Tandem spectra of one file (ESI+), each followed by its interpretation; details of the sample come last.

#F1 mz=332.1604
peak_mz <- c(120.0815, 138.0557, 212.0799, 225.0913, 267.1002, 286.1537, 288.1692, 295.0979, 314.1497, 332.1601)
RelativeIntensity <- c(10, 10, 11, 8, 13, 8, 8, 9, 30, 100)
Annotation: Ion formula probably C17H22N3O4+. Retention 4.6 min.
Peaks: 332.1601 C17H22N3O4+ precursor; 314.1497 C17H20N3O3+; 288.1692 C16H22N3O2+; 286.1537 C16H20N3O2+; 225.0913 C15H13O2+; 212.0799 C9H12N2O4+•; 138.0557 C7H8NO2+; 120.0815 C8H10N+

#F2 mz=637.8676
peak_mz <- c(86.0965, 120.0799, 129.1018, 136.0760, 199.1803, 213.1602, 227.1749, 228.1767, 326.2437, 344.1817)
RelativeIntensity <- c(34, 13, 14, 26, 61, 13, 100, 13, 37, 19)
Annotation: Small ions: 136.0760 C8H10NO+, 120.0799 C8H10N+, 86.0965 C5H12N+. Retention 4.6 min.

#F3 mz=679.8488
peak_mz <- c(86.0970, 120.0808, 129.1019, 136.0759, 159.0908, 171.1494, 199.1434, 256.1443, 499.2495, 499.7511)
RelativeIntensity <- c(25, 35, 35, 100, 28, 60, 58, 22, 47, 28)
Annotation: Small ions: 171.1494 C9H19N2O+, 159.0908 C10H11N2+, 136.0759 C8H10NO+, 120.0808 C8H10N+, 86.0970 C5H12N+. Retention 4.6 min.

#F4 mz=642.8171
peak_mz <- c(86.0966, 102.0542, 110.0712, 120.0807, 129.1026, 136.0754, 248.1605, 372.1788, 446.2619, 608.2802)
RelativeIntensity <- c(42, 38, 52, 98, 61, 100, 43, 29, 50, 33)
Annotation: Small ions: 129.1026 C6H13N2O+, 120.0807 C8H10N+, 102.0542 C4H8NO2+, 86.0966 C5H12N+. Retention 4.7 min.

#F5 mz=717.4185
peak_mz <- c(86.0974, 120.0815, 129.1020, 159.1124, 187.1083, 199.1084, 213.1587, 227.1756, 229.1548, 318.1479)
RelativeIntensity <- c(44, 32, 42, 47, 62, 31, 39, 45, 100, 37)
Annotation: C36H57N6O9+; most likely C36H56N6O9 as [M+H]+. No structure assigned. A better scan would help confirm this. Retention 4.8 min.
Peaks: 318.1479 C21H20NO2+; 229.1548 C11H21N2O3+; 227.1756 C12H23N2O2+; 213.1587 C11H21N2O2+; 199.1084 C9H15N2O3+; 187.1083 C8H15N2O3+; 159.1124 C7H15N2O2+; 129.1020 C6H13N2O+; 120.0815 C8H10N+

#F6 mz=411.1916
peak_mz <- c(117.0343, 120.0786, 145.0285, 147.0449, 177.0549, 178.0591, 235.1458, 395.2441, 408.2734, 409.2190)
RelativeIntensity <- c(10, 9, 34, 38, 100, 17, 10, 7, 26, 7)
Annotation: Tentatively COc1cc(C=CC(=O)NCCCCNC(=O)C=Cc2ccc(O)cc2)ccc1O (C23H26N2O5, [M+H]+). Class: Cinnamic acids and derivatives. A better scan would help confirm this. Retention 4.8 min.
Peaks: 177.0549 C10H9O3+; 145.0285 C9H5O2+
Ranked candidates for C23H26N2O5 [M+H]+: COc1cc(C=CC(=O)NCCCCNC(=O)C=Cc2ccc(O)cc2)ccc1O 69%; Coumaroyl feruloylputrescine, COc1cc(C=CC(=O)N(CCCCN)C(=O)C=Cc2ccc(O)cc2)ccc1O 4%; something else 27%

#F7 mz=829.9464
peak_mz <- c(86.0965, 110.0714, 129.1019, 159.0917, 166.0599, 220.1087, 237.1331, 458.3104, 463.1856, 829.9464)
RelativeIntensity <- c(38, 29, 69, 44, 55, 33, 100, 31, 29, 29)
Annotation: Small ions: 166.0599 C7H8N3O2+, 159.0917 C10H11N2+, 86.0965 C5H12N+. Retention 4.8 min.

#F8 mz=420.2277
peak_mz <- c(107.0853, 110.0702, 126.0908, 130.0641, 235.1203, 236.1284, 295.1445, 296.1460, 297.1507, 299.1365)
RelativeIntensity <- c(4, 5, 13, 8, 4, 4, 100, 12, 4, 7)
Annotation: Ion formula probably C25H30N3O3+. Retention 4.8 min.
Peaks: 295.1445 C18H19N2O2+; 130.0641 C9H8N+; 126.0908 C7H12NO+; 110.0702 C5H8N3+

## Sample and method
Organism: Rattus norvegicus
Instrument: impact
Method: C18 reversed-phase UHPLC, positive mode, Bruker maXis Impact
Material: cecal content
Keywords: GNPS, Metabolomics
